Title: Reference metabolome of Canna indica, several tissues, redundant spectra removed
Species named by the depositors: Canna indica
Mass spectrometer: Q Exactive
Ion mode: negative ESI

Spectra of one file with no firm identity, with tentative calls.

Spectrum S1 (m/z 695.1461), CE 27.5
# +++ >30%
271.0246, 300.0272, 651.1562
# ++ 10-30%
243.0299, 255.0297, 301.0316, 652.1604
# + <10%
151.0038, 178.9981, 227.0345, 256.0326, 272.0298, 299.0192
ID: Ion C30H31O19-, likely [M-H]- of C30H32O19; structure open.

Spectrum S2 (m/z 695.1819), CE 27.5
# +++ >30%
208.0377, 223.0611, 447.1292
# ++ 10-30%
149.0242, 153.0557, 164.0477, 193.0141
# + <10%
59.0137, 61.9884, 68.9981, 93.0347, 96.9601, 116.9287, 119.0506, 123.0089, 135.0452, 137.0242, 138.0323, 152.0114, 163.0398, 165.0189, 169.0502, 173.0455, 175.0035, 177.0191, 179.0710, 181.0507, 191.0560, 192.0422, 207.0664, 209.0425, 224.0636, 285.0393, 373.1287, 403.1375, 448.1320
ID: Best ion formula, uncertain: C31H35O18-. (p = 0.51).
Peaks: 68.9981 = C3HO2-; 135.0452 = C8H7O2-; 149.0242 = C8H5O3-; 153.0557 = C8H9O3-; 163.0398 = C9H7O3-; 164.0477 = C9H8O3-•; 173.0455 = C7H9O5-; 181.0507 = C9H9O4-; 191.0560 = C7H11O6-; 193.0141 = C9H5O5-; 208.0377 = C10H8O5-•; 223.0611 = C11H11O5-

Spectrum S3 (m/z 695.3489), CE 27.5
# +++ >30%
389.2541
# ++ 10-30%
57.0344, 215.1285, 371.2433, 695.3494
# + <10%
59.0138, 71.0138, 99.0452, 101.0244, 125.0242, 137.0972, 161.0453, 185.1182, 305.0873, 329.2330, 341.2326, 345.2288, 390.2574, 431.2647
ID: Best ion formula, uncertain: C32H55O16-.

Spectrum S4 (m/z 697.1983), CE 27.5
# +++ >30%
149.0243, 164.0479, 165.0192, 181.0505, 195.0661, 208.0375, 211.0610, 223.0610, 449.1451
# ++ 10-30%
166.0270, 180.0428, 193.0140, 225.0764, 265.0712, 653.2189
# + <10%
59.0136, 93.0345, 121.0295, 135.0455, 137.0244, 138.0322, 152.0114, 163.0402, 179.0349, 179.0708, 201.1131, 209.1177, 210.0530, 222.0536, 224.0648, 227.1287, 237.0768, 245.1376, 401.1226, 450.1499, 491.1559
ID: Ion C31H37O18-, likely [M-H]- of C31H38O18; structure open. (p = 0.97).
Peaks: 121.0295 = C7H5O2-; 135.0455 = C8H7O2-; 137.0244 = C7H5O3-; 149.0243 = C8H5O3-; 163.0402 = C9H7O3-; 164.0479 = C9H8O3-•; 165.0192 = C8H5O4-; 166.0270 = C8H6O4-•; 179.0349 = C9H7O4-; 180.0428 = C9H8O4-•; 181.0505 = C9H9O4-; 193.0140 = C9H5O5-; 195.0661 = C10H11O4-; 201.1131 = C10H17O4-; 208.0375 = C10H8O5-•; 211.0610 = C10H11O5-

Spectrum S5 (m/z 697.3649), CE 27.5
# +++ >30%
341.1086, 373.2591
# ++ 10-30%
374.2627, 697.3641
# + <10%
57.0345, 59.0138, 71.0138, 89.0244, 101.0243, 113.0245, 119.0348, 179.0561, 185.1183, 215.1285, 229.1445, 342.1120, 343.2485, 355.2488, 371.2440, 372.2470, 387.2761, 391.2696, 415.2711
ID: Best ion formula, uncertain: C32H57O16-.

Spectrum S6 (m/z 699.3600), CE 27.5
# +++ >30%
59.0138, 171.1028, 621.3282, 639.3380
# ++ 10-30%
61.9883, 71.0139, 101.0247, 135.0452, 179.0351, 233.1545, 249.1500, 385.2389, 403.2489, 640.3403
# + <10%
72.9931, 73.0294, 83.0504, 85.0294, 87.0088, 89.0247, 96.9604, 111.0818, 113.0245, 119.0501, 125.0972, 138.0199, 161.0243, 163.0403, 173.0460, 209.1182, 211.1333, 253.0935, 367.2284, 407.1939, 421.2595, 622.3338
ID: Small ions: 125.0972 C8H13O-, 119.0501 C8H7O-, 111.0818 C7H11O-, 101.0247 C4H5O3-, 89.0247 C3H5O3-, 87.0088 C3H3O3-, 85.0294 C4H5O2-, 83.0504 C5H7O-, 73.0294 C3H5O2-, 72.9931 C2HO3-, 71.0139 C3H3O2-, 59.0138 C2H3O2-.

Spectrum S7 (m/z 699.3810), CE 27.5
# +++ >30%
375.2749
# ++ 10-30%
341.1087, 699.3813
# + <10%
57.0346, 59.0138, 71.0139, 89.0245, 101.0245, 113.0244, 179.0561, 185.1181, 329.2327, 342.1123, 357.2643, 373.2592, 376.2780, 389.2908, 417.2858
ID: Ion C32H59O16-, likely [M-H]- of C32H60O16; structure open.

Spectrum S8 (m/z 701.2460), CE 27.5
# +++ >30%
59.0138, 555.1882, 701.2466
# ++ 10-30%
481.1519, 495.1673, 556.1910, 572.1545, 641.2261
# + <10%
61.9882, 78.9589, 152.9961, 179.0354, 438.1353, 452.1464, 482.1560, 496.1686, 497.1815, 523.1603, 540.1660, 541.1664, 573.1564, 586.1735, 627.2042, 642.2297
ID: Neutral losses: C2H4O2 to 641.2261. Small ions: 59.0138 C2H3O2-.

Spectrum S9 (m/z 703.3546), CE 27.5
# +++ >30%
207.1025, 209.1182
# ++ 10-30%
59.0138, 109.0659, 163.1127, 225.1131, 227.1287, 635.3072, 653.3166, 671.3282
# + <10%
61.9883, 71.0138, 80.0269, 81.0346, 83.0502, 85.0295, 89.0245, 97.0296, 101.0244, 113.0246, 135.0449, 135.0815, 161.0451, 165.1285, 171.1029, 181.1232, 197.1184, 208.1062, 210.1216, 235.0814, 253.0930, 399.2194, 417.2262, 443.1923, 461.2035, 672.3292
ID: Best ion formula, uncertain: C34H55O15-. (p = 0.63).
Peaks: 59.0138 = C2H3O2-; 71.0138 = C3H3O2-; 83.0502 = C5H7O-; 97.0296 = C5H5O2-; 101.0244 = C4H5O3-; 109.0659 = C7H9O-; 163.1127 = C11H15O-; 207.1025 = C12H15O3-; 209.1182 = C12H17O3-; 225.1131 = C12H17O4-; 227.1287 = C12H19O4-; 253.0930 = C9H17O8-; 461.2035 = C21H33O11-

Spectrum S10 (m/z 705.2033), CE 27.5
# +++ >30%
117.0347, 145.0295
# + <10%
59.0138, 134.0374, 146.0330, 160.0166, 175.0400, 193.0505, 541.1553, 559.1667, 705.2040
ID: Tentatively COc1cc(C=CC(=O)OCC2OC(CO)(OC3OC(COC(C)=O)C(O)C(O)C3O)C(OC(=O)C=Cc3ccc(O)cc3)C2O)ccc1O or a related isomer (C33H38O17, [M-H]-). Likely class: Cinnamic acids and derivatives. (p = 0.52).
Peaks: 117.0347 = C8H5O-; 145.0295 = C9H5O2-; 175.0400 = C10H7O3-; 193.0505 = C10H9O4-; 705.2040 = C33H37O17- (precursor)

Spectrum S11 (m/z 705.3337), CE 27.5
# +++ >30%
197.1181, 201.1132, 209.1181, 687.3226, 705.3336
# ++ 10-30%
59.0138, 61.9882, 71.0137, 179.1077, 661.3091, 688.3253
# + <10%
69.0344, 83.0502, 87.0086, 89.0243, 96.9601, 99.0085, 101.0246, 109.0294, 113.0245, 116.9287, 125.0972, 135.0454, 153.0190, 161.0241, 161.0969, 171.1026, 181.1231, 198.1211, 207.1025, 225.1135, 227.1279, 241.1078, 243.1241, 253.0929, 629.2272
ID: Best ion formula, uncertain: C33H53O16-. (p = 0.77).
Peaks: 59.0138 = C2H3O2-; 69.0344 = C4H5O-; 71.0137 = C3H3O2-; 83.0502 = C5H7O-; 87.0086 = C3H3O3-; 89.0243 = C3H5O3-; 99.0085 = C4H3O3-; 101.0246 = C4H5O3-; 109.0294 = C6H5O2-; 113.0245 = C5H5O3-; 125.0972 = C8H13O-; 135.0454 = C8H7O2-; 153.0190 = C7H5O4-; 161.0241 = C9H5O3-; 161.0969 = C11H13O-; 171.1026 = C9H15O3-; 179.1077 = C11H15O2-; 181.1231 = C11H17O2-; 197.1181 = C11H17O3-; 201.1132 = C10H17O4-; 207.1025 = C12H15O3-; 209.1181 = C12H17O3-; 225.1135 = C12H17O4-; 243.1241 = C12H19O5-; 253.0929 = C9H17O8-; 661.3091 = C31H49O15-; 705.3336 = C33H53O16- (precursor)

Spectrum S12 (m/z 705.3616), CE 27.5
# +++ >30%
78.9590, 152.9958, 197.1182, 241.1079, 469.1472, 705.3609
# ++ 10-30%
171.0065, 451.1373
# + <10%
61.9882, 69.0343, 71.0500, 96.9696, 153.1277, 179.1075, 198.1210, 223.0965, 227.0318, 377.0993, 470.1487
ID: Best ion formula, uncertain: C34H58O13P-. (p = 0.51).
Peaks: 78.9590 = O3P-; 96.9696 = H2O4P-; 152.9958 = C3H6O5P-; 171.0065 = C3H8O6P-; 179.1075 = C11H15O2-; 197.1182 = C11H17O3-; 705.3609 = C34H58O13P- (precursor)

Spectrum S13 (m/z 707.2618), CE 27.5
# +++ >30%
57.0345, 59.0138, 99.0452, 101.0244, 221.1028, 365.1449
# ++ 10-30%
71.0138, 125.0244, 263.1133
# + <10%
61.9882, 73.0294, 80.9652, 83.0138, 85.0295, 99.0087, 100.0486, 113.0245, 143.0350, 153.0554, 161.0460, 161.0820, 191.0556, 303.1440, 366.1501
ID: Best ion formula, uncertain: C27H47O21-. (p = 0.61).
Peaks: 57.0345 = C3H5O-; 59.0138 = C2H3O2-; 71.0138 = C3H3O2-; 73.0294 = C3H5O2-; 85.0295 = C4H5O2-; 99.0452 = C5H7O2-; 101.0244 = C4H5O3-; 113.0245 = C5H5O3-; 125.0244 = C6H5O3-; 143.0350 = C6H7O4-; 161.0460 = C6H9O5-
Possible structures for C27H48O21 [M-H]- (probability): COC1OC(CO)C(OC2OC(COC3OC(CO)C(OC)C(O)C3O)C(OC3OC(CO)C(OC)C(O)C3O)C(O)C2O)C(O)C1O 0.11; other 0.89

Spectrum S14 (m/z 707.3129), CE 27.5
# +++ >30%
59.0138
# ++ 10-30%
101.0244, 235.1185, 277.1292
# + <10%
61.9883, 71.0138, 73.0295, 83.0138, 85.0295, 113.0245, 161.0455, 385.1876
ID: Best ion formula, uncertain: C32H51O17-. (p = 0.83).
Peaks: 59.0138 = C2H3O2-; 71.0138 = C3H3O2-; 85.0295 = C4H5O2-; 101.0244 = C4H5O3-; 113.0245 = C5H5O3-; 161.0455 = C6H9O5-

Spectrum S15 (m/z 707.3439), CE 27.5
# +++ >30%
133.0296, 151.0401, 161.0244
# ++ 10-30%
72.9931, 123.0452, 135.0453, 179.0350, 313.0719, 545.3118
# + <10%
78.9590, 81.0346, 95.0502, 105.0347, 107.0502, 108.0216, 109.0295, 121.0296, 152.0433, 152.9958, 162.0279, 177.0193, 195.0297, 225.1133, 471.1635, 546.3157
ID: Best ion formula, uncertain: C40H51O11-. (p = 0.59).
Peaks: 72.9931 = C2HO3-; 121.0296 = C7H5O2-; 123.0452 = C7H7O2-; 133.0296 = C8H5O2-; 135.0453 = C8H7O2-; 151.0401 = C8H7O3-; 161.0244 = C9H5O3-; 177.0193 = C9H5O4-; 179.0350 = C9H7O4-; 195.0297 = C9H7O5-; 313.0719 = C17H13O6-
